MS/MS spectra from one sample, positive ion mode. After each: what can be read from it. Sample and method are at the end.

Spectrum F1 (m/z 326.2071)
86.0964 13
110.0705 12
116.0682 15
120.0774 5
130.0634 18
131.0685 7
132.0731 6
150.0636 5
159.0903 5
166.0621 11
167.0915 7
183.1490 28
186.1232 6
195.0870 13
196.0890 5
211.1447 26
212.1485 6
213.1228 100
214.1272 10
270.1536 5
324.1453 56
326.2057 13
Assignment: Likely formula C16H27N3O4 ([M+H]+, ion C16H28N3O4+). Retention time: 0.9 min.
Fragment ions: 86.0964 = C5H12N+; 110.0705 = C5H8N3+; 120.0774 = C3H10N3O2+; 166.0621 = C7H8N3O2+; 183.1490 = C10H19N2O+; 186.1232 = C8H16N3O2+; 211.1447 = C11H19N2O2+; 213.1228 = C10H17N2O3+; 326.2057 = precursor
Possible structures for C16H27N3O4 [M+H]+ (probability): Ile-Pro-Pro, CCC(C)C(N)C(=O)N1CCCC1C(=O)N1CCCC1C(=O)O, p=37%; Leu-Pro-Pro, CC(C)CC(N)C(=O)N1CCCC1C(=O)N1CCCC1C(=O)O, p=29%; other, p=34%

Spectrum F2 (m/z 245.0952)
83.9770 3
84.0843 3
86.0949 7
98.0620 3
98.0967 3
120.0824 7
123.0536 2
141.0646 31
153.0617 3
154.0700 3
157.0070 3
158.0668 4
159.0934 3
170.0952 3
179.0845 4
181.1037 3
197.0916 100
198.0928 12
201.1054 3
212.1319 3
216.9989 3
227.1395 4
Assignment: Tentatively CSCCC1NC(=O)C2CC(O)CN2C1=O or a related isomer (C10H16N2O3S, [M+H]+). Retention time: 0.9 min.
Fragment ions: 141.0646 = C6H9N2O2+; 197.0916 = C9H13N2O3+
Possible structures for C10H16N2O3S [M+H]+ (probability): CSCCC1NC(=O)C2CC(O)CN2C1=O, p=57%; other, p=43%

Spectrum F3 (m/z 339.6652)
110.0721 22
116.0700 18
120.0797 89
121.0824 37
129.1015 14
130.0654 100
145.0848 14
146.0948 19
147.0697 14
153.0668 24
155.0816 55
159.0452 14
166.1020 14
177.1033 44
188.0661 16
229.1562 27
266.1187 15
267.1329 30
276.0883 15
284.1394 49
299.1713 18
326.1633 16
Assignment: Small ions: 130.0654 C9H8N+, 116.0700 C5H10NO2+. Possible markers: 130.0654 (indole methylene). Formula: undetermined. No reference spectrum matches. Retention time: 1.0 min.

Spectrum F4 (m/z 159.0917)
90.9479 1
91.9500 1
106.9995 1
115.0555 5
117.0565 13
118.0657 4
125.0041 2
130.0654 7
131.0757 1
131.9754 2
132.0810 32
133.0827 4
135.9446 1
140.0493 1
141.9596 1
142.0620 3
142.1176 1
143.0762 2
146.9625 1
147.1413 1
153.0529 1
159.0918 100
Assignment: The ion is C10H11N2+. This scan alone may not settle the call. Retention time: 0.9 min.
Fragment ions: 117.0565 = C8H7N+•; 118.0657 = C8H8N+; 130.0654 = C9H8N+; 132.0810 = C9H10N+; 159.0918 = precursor
Possible structures (probability): 1,2,3,4-tetrahydropyrrolo[2,3-b]indole, c1ccc2c3c([nH]c2c1)NCC3 as [M+H]+, p=17%; 2-amino-1-(1H-indol-3-yl)ethanol, NCC(O)c1c[nH]c2ccccc12 as [M+H-H2O]+, p=3%; other, p=80%

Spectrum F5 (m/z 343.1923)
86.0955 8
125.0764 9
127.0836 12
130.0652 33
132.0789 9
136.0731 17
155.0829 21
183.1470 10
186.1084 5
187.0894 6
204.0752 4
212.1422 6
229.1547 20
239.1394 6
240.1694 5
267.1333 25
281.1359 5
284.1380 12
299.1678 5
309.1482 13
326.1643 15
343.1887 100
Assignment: Losses from the precursor: NH3 to 326.1643. Small ions: 130.0652 C9H8N+, 86.0955 C5H12N+. Possible markers: 130.0652 (indole methylene), 86.0955 (leucine or isoleucine immonium). Formula: undetermined. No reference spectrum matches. Retention time: 0.9 min.

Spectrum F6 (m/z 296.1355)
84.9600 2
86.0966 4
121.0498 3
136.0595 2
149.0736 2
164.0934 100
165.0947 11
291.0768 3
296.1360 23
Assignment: Tentatively N6,N6-Dimethyladenosine, CN(C)c1ncnc2c1ncn2C1OC(CO)C(O)C1O or a related isomer (C12H17N5O4, [M+H]+). Likely class: Purine nucleosides. Retention time: 1.0 min.
Fragment ions: 86.0966 = C5H12N+; 164.0934 = C7H10N5+; 296.1360 = precursor
Possible structures for C12H17N5O4 [M+H]+ (probability): n6-ethyladenosine, CCNc1ncnc2c1ncn2C1OC(CO)C(O)C1O, p=30%; N6,N6-Dimethyladenosine, CN(C)c1ncnc2c1ncn2C1OC(CO)C(O)C1O, p=7%; other, p=63%

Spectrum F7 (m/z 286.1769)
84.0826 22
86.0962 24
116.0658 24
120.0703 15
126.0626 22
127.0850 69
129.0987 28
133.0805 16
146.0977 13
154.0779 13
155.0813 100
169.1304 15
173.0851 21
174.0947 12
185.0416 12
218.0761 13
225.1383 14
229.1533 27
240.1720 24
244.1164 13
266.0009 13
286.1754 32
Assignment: Tentative composition C13H24N3O4+. This scan alone may not settle the call. Retention time: 0.9 min.

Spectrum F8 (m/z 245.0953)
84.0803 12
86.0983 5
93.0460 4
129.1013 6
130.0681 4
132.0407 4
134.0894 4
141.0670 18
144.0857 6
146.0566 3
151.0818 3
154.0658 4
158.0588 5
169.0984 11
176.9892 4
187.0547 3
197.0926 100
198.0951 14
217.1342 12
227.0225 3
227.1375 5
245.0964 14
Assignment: Tentatively CSCCC1NC(=O)C2CC(O)CN2C1=O or a related isomer (C10H16N2O3S, [M+H]+). Likely class: Carboxylic acids and derivatives. Retention time: 0.9 min.
Fragment ions: 84.0803 = C5H10N+; 129.1013 = C6H13N2O+; 130.0681 = C6H12NS+; 141.0670 = C6H9N2O2+; 169.0984 = C8H13N2O2+; 197.0926 = C9H13N2O3+; 245.0964 = precursor
Possible structures for C10H16N2O3S [M+H]+ (probability): CSCCC1NC(=O)C2CC(O)CN2C1=O, p=58%; other, p=42%

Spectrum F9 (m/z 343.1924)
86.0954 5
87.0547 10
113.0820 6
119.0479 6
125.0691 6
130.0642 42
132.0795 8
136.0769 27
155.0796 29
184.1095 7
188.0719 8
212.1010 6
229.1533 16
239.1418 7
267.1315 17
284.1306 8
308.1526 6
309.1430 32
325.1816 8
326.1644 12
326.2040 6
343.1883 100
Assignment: Losses from the precursor: NH3 to 326.1644, H2O to 325.1816. Small ions: 136.0769 C8H10NO+, 87.0547 C3H7N2O+, 86.0954 C5H12N+. Possible markers: 136.0769 (tyrosine immonium). Formula: undetermined. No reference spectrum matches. Retention time: 0.9 min.

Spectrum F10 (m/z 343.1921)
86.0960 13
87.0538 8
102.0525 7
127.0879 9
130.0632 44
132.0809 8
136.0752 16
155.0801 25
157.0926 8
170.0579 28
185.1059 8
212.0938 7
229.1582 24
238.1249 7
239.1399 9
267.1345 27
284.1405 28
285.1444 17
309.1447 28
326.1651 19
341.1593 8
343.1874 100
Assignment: Losses from the precursor: NH3 to 326.1651. Small ions: 132.0809 C9H10N+, 86.0960 C5H12N+. Possible markers: 86.0960 (leucine or isoleucine immonium). Formula: undetermined. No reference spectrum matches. Retention time: 0.9 min.

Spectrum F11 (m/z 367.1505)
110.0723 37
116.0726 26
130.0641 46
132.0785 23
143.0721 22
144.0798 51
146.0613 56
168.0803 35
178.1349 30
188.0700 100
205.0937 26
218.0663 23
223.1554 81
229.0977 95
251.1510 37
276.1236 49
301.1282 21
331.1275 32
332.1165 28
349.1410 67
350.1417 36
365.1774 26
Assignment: Likely formula C17H22N2O7 ([M+H]+, ion C17H23N2O7+). Retention time: 0.9 min.
Fragment ions: 130.0641 = C9H8N+; 143.0721 = C10H9N+•; 144.0798 = C10H10N+; 168.0803 = C12H10N+; 178.1349 = C12H18O+•; 188.0700 = C11H10NO2+; 218.0663 = C8H12NO6+; 223.1554 = C13H21NO2+•; 229.0977 = C13H13N2O2+; 251.1510 = C14H21NO3+•; 276.1236 = C15H18NO4+; 301.1282 = C14H21O7+; 331.1275 = C17H19N2O5+; 349.1410 = C17H21N2O6+
Possible structures for C17H22N2O7 [M+H]+ (probability): 1-beta-D-Glucopyranosyl-L-tryptophan, NC(Cc1cn(C2OC(CO)C(O)C(O)C2O)c2ccccc12)C(=O)O, p=22%; other, p=78%

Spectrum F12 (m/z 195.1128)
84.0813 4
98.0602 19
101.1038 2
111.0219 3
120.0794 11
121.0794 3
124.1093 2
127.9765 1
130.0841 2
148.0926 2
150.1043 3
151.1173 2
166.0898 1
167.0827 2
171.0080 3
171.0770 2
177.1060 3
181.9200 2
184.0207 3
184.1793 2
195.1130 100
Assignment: The ion is C10H15N2O2+. Retention time: 0.9 min.

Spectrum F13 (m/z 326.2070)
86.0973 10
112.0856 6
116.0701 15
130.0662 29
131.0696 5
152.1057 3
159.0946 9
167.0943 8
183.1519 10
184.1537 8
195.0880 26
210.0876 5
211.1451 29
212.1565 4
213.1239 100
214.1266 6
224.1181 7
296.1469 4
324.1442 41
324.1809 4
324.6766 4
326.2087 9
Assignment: Likely formula C16H27N3O4 ([M+H]+, ion C16H28N3O4+). Retention time: 0.9 min.
Fragment ions: 86.0973 = C5H12N+; 116.0701 = C5H10NO2+; 130.0662 = C9H8N+; 195.0880 = C10H13NO3+•; 210.0876 = C9H12N3O3+; 211.1451 = C11H19N2O2+; 213.1239 = C10H17N2O3+; 224.1181 = C14H14N3+; 326.2087 = precursor
Possible structures for C16H27N3O4 [M+H]+ (probability): Ile-Pro-Pro, CCC(C)C(N)C(=O)N1CCCC1C(=O)N1CCCC1C(=O)O, p=31%; Leu-Pro-Pro, CC(C)CC(N)C(=O)N1CCCC1C(=O)N1CCCC1C(=O)O, p=29%; other, p=40%

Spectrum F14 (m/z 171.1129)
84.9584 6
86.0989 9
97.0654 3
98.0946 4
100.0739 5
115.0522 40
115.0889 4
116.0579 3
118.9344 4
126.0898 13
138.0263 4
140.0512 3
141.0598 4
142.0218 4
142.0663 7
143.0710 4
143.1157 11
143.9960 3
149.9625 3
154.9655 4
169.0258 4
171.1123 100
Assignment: The ion is C8H15N2O2+. This scan alone may not settle the call. Retention time: 0.9 min.

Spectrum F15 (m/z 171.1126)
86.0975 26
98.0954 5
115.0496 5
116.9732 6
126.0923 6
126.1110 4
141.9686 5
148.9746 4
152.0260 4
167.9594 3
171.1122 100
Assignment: Likely formula C8H14N2O2 ([M+H]+, ion C8H15N2O2+). Retention time: 0.9 min.
Fragment ions: 86.0975 = C5H12N+; 98.0954 = C6H12N+; 115.0496 = C4H7N2O2+; 126.0923 = C7H12NO+; 171.1122 = precursor
Possible structures for C8H14N2O2 [M+H]+ (probability): 3-butylpiperazine-2,5-dione, CCCCC1NC(=O)CNC1=O, p=14%; 2-tert-butyl-1,3-diazinane-4,6-dione, CC(C)(C)C1NC(=O)CC(=O)N1, p=7%; 3-(2-methylpropyl)piperazine-2,5-dione, CC(C)CC1NC(=O)CNC1=O, p=5%; other, p=74%

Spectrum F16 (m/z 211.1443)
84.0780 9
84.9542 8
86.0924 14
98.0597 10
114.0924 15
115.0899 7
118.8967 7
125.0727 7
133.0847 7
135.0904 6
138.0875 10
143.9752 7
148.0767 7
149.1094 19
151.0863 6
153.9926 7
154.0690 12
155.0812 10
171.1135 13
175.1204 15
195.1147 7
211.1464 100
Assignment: Losses from the precursor: C4H8 to 155.0812. Small ions: 114.0924 C6H12NO+. Formula: undetermined. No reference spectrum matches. Retention time: 1.0 min.

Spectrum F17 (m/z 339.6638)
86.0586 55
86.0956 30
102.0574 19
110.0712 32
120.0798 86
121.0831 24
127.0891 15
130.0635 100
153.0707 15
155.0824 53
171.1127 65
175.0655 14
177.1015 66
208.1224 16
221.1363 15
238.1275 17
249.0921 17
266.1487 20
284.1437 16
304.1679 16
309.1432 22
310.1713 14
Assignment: Small ions: 86.0956 C5H12N+. Possible markers: 86.0956 (leucine or isoleucine immonium). Formula: undetermined. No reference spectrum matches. Retention time: 1.0 min.

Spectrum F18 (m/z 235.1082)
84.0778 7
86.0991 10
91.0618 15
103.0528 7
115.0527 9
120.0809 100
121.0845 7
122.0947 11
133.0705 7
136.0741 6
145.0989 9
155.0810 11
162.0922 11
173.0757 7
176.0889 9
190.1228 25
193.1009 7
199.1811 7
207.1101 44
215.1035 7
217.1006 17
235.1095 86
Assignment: Likely formula C12H14N2O3 ([M+H]+, ion C12H15N2O3+). Retention time: 1.0 min.
Fragment ions: 120.0809 = C8H10N+; 155.0810 = C7H11N2O2+; 162.0922 = C10H12NO+; 235.1095 = precursor

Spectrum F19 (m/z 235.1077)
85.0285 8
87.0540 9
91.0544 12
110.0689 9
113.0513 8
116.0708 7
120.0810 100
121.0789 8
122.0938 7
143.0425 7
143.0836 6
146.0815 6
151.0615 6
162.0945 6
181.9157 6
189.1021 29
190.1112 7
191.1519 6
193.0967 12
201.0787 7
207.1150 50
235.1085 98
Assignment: Likely formula C12H14N2O3 ([M+H]+, ion C12H15N2O3+). Retention time: 1.0 min.
Fragment ions: 85.0285 = C4H5O2+; 91.0544 = C7H7+; 116.0708 = C5H10NO2+; 120.0810 = C8H10N+; 146.0815 = C6H12NO3+; 189.1021 = C11H13N2O+; 193.0967 = C10H13N2O2+; 235.1085 = precursor
Possible structures (probability): CYCLO(-PHE-SER), O=C1NC(Cc2ccccc2)C(=O)NC1CO as [M+H]+, p=11%; 3-acetamido-2-oxo-4-phenylbutanamide, CC(=O)NC(Cc1ccccc1)C(=O)C(N)=O as [M+H]+, p=4%; Ser-phe, NC(CO)C(=O)NC(Cc1ccccc1)C(=O)O as [M+H-H2O]+, p=3%; other, p=82%

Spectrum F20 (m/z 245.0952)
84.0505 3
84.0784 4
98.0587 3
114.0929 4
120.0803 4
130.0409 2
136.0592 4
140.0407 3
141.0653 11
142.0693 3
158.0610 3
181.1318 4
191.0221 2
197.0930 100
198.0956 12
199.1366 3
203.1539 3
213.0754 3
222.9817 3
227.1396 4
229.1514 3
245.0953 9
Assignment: Likely formula C10H16N2O3S ([M+H]+, ion C10H17N2O3S+). This scan alone may not settle the call. Retention time: 1.0 min.
Fragment ions: 120.0803 = C8H10N+; 141.0653 = C6H9N2O2+; 197.0930 = C9H13N2O3+; 245.0953 = precursor
Possible structures for C10H16N2O3S [M+H]+ (probability): CSCCC1NC(=O)C2CC(O)CN2C1=O, p=39%; CSCCC1N=C(O)C2CCC(O)N2C1=O (in silico), p=6%; CSCCC1NC(=O)C2C(O)CCN2C1=O (in silico), p=3%; other, p=52%

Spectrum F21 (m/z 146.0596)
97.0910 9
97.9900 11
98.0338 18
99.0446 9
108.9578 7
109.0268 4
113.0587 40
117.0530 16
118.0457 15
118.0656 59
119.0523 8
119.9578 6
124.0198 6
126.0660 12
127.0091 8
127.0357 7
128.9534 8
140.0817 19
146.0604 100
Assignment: The ion is C9H8NO+. Possibly formed in the source. Retention time: 0.9 min.

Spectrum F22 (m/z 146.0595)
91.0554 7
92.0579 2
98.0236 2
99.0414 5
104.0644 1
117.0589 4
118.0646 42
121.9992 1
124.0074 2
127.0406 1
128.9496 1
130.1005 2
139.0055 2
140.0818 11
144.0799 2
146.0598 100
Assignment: The ion is C9H8NO+. This scan alone may not settle the call. Retention time: 0.9 min.
Fragment ions: 91.0554 = C7H7+; 118.0646 = C8H8N+; 146.0598 = precursor

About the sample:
Study organism: Homo sapiens
Instrument: maXis
Setting: anaerobic
Material: culture supernatant
Medium: reinforced clostridial medium
Strain: Prevotella sp. F0108
Method: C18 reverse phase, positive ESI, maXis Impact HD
Extract: SPE, 100% methanol elution
Dataset: HMP cultures full set
